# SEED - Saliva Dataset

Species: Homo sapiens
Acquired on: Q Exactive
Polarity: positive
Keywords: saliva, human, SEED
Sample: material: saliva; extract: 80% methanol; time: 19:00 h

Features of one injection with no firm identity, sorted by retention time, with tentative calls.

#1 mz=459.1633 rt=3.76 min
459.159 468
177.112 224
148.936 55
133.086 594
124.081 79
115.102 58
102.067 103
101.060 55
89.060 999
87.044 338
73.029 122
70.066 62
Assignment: Small ions: 133.086 C6H13O3+, 89.060 C4H9O2+, 87.044 C4H7O2+. Often a marker: 133.086 (polyethylene glycol unit), 89.060 (polyethylene glycol unit); isomers are possible.

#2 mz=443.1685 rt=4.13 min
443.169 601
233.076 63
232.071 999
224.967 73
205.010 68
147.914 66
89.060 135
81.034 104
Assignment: Fragments: 89.060 C4H9O2+, 81.034 C5H5O+. Best ion formula, uncertain: C22H28NaO8+.

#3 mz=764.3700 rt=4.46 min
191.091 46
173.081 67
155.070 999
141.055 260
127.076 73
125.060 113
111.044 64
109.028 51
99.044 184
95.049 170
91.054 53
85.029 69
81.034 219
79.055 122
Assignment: Small ions: 141.055 C7H9O3+, 99.044 C5H7O2+, 81.034 C5H5O+.

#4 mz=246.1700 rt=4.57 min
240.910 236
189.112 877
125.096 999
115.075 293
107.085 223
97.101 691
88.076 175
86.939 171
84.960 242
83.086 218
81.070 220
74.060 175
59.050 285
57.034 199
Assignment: Fragment formulas: 189.112 C9H17O4+, 125.096 C8H13O+, 115.075 C6H11O2+, 107.085 C8H11+, 97.101 C7H13+, 59.050 C3H7O+. Ion C12H24NO4+, likely [M+NH4]+ of C12H20O4; structure open.

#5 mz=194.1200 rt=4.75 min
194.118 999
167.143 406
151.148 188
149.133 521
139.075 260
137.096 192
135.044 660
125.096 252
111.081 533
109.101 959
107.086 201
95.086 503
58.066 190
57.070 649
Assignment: Peaks explained: 135.044 C8H7O2+, 109.101 C8H13+, 57.070 C4H9+. Ion C11H16NO2+, likely [M+H]+ of C11H15NO2; structure open.

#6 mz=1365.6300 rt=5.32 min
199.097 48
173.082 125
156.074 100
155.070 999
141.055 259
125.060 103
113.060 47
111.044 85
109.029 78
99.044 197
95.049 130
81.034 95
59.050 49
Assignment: Small ions: 155.070 C8H11O3+, 141.055 C7H9O3+, 99.044 C5H7O2+.

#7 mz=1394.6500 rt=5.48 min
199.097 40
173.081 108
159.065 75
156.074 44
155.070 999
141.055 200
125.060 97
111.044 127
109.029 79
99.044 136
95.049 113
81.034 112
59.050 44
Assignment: Small ions: 155.070 C8H11O3+, 99.044 C5H7O2+, 95.049 C6H7O+.

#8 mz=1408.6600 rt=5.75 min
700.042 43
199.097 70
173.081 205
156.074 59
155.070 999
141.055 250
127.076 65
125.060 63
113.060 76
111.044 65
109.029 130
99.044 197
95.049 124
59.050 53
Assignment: Small ions: 127.076 C7H11O2+, 113.060 C6H9O2+, 109.029 C6H5O2+.

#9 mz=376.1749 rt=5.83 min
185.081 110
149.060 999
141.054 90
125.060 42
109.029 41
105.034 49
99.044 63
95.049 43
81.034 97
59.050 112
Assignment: Fragment formulas: 149.060 C9H9O2+, 59.050 C3H7O+. Best ion formula, uncertain: C20H26NO6+.
Structure candidates for C20H22O6 [M+NH4]+, most likely first: Triethylene glycol dibenzoate, O=C(OCCOCCOCCOC(=O)c1ccccc1)c1ccccc1, p=0.25; something else, p=0.75

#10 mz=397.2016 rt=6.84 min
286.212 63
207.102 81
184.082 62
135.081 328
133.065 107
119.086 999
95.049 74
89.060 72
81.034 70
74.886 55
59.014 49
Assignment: Fragments: 135.081 C9H11O+, 119.086 C9H11+. Best ion formula, uncertain: C24H29O5+.
Structure candidates, most likely first: Dimethyldibenzylidene sorbitol, Cc1ccc(C2OC3COC(c4ccc(C)c(C)c4)OC3C(C(O)CO)O2)cc1C as [M+H-H2O]+, p=0.07; Cc1ccc(C2OC(C=CO)C3OC(c4ccc(C)c(C)c4)OCC3O2)cc1C as [M+H]+ (in silico), p=0.04; CCc1ccc(C2OCC3OC4COC(c5ccc(CC)cc5)OC4C3O2)cc1 as [M+H]+ (in silico), p=0.03; something else, p=0.86

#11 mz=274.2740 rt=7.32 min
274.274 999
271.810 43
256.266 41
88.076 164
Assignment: The ion is C16H36NO2+.
Structure candidates, most likely first: Palmitic acid, CCCCCCCCCCCCCCCC(=O)O as [M+NH4]+, p=0.30; Lauryldiethanolamine, CCCCCCCCCCCCN(CCO)CCO as [M+H]+, p=0.14; something else, p=0.56

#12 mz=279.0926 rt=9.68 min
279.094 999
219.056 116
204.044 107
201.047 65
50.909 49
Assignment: Best ion formula, uncertain: C18H16OP+.

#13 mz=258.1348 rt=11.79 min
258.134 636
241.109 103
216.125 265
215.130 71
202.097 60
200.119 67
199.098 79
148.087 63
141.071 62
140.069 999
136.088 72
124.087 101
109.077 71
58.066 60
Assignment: Mass differences fit NH3 to 241.109, C2H2O to 216.125. Small ions: 124.087 C6H10N3+, 109.077 C6H9N2+, 58.066 C3H8N+.

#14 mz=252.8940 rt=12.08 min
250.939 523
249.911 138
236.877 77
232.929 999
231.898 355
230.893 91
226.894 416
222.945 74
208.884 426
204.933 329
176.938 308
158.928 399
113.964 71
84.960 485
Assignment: Likely inorganic or metal-containing ion.
